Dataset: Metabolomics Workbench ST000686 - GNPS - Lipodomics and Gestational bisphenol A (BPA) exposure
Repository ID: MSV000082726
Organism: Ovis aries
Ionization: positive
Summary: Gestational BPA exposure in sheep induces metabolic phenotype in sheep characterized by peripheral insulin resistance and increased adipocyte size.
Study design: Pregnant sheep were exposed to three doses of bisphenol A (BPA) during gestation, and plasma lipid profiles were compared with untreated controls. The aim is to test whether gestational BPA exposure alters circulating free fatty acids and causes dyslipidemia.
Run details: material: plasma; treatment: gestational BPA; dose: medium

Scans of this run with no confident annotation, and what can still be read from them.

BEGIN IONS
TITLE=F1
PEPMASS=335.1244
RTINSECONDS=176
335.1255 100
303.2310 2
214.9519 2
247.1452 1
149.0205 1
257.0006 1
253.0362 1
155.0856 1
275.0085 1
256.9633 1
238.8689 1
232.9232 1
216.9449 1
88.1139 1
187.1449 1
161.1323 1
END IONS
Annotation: Best ion formula, uncertain: C19H20NaO4+. A better scan would help confirm this.

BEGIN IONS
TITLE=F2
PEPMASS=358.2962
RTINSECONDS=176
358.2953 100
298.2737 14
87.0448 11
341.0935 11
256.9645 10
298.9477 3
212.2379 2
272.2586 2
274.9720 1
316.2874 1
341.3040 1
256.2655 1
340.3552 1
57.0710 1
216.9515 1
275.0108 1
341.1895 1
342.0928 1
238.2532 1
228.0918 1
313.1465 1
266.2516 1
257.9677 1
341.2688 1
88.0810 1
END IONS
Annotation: Best ion formula, uncertain: C20H40NO4+. The call may need more than this one scan.
Annotated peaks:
  57.0710 C4H9+
  87.0448 C4H7O2+
  212.2379 C14H30N+
  238.2532 C16H32N+
  256.2655 C16H34NO+
  272.2586 C16H34NO2+ loss of C4H6O2
  298.2737 C18H36NO2+ loss of C2H4O2
  358.2953 C20H40NO4+ precursor

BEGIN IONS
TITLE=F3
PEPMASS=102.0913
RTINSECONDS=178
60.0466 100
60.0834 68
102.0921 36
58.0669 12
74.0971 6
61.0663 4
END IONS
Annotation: Best ion formula, uncertain: C5H12NO+.

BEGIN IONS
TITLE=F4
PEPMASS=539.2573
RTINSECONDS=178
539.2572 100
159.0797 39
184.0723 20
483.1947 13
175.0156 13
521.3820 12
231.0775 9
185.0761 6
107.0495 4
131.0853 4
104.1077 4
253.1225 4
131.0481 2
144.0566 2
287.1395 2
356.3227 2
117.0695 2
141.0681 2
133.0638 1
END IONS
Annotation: Losses from the precursor: C4H8 to 483.1947. By mass alone: 131.0853 C10H11+, 104.1077 C5H14NO+.

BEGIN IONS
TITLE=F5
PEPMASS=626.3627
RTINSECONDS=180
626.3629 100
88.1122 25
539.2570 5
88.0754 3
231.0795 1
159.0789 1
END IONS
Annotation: By mass alone: 88.1122 C5H14N+, 88.0754 C4H10NO+. Ranked ion formulas (unconfirmed): C36H53NO6P+, score 0.08.

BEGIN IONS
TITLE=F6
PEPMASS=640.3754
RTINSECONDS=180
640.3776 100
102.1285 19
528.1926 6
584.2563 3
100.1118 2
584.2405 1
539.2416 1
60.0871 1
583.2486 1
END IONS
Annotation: By mass alone: 102.1285 C6H16N+, 100.1118 C6H14N+.

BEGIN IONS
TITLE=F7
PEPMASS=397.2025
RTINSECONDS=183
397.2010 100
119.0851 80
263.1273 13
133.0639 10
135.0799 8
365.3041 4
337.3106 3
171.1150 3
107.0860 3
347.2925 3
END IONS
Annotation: Ion formula C24H29O5+; adduct and structure open.
Annotated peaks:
  119.0851 C9H11+
  133.0639 C9H9O+
  135.0799 C9H11O+
  263.1273 C15H19O4+
  397.2010 C24H29O5+ precursor
Possible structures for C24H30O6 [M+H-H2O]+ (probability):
  Dimethyldibenzylidene sorbitol, Cc1ccc(C2OC3COC(c4ccc(C)c(C)c4)OC3C(C(O)CO)O2)cc1C (0.21)
  Cc1ccc(C)c(C2OC3COC(c4cc(C)ccc4C)OC3C(C(O)CO)O2)c1 (0.04)
  not listed (0.75)

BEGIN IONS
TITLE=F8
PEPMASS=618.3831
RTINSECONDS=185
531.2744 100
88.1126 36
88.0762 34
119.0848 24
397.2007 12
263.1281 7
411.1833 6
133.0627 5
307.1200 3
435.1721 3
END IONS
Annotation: By mass alone: 88.1126 C5H14N+, 88.0762 C4H10NO+.

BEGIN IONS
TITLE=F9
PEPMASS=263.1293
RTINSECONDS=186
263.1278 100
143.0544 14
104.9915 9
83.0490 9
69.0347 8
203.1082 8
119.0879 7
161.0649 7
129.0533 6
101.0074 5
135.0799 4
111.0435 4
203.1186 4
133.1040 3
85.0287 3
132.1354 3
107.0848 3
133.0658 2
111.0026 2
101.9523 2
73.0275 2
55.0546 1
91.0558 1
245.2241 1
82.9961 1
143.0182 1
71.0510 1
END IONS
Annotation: Best ion formula, uncertain: C15H19O4+. A better scan would help confirm this.

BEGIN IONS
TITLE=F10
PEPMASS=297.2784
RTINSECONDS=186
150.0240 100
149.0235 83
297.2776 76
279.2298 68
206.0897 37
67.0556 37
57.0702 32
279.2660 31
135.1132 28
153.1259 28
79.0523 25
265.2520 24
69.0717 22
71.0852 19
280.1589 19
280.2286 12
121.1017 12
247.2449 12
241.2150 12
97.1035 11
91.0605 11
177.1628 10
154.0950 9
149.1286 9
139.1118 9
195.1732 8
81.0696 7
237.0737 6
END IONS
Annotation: Best ion formula, uncertain: C19H37O2+. A better scan would help confirm this.

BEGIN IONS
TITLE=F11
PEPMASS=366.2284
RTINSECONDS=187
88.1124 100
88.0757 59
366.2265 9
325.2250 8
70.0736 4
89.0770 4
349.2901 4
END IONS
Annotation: By mass alone: 88.1124 C5H14N+, 88.0757 C4H10NO+. Ranked ion formulas (unconfirmed): C20H32NO5+, score 0.57.

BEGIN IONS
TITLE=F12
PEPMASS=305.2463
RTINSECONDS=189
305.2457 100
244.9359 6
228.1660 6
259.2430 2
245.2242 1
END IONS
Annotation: Ion formula C18H34NaO2+; adduct and structure open. This ion alone may not settle the call.

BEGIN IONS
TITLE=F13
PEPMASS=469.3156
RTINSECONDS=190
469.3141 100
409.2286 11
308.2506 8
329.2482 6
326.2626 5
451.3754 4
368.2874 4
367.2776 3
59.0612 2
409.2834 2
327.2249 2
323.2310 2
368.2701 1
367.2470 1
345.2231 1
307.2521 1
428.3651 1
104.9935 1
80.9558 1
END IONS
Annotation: Best ion formula, uncertain: C24H46NaO7+. This ion alone may not settle the call.

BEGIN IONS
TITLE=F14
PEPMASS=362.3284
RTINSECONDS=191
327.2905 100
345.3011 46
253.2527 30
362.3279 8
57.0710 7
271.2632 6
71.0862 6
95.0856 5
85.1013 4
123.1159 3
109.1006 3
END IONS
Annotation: Likely the lipid MG 17:0 (C20H40O4, [M+NH4]+).
Annotated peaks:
  57.0710 C4H9+
  71.0862 C5H11+
  95.0856 C7H11+
  253.2527 C17H33O+
  271.2632 C17H35O2+ loss of C3H9NO2
  327.2905 C20H39O3+ loss of H2O + NH3
  345.3011 C20H41O4+ loss of NH3
  362.3279 C20H44NO4+ precursor

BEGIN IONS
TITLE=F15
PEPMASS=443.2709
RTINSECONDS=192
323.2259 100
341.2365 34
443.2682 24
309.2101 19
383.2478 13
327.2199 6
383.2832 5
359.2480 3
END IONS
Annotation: Losses from the precursor: C2H4O2 to 383.2478. Ranked ion formulas (unconfirmed): C20H45O6P2+, score 0.08.

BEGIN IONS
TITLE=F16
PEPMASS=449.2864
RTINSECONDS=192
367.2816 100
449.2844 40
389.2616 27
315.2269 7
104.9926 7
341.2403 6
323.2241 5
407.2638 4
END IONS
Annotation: Losses from the precursor: C2H4O2 to 389.2616. Ranked ion formulas (unconfirmed): C21H41N2O8+, score 0.27.

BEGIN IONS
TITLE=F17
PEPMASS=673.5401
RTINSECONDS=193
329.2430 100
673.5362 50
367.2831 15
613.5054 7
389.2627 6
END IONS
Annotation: Ranked ion formulas (unconfirmed): C37H73N2O8+, score 0.09.

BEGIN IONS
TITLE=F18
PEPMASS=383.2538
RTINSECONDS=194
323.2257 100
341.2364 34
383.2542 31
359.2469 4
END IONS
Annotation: Best ion formula, uncertain: C20H40KO4+. This ion alone may not settle the call. Some main peaks are unassigned, so the spectrum may be mixed.

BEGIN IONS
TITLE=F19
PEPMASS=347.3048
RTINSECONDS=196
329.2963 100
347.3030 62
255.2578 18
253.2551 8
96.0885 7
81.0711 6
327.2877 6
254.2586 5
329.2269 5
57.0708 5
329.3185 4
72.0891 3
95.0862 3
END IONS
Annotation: Ranked ion formulas (unconfirmed): C22H39N2O+, score 0.83. The first would be C22H38N2O as [M+H]+. If C22H39N2O+: main product ions: 329.2963 C22H37N2+, 81.0711 C6H9+, 57.0708 C4H9+.
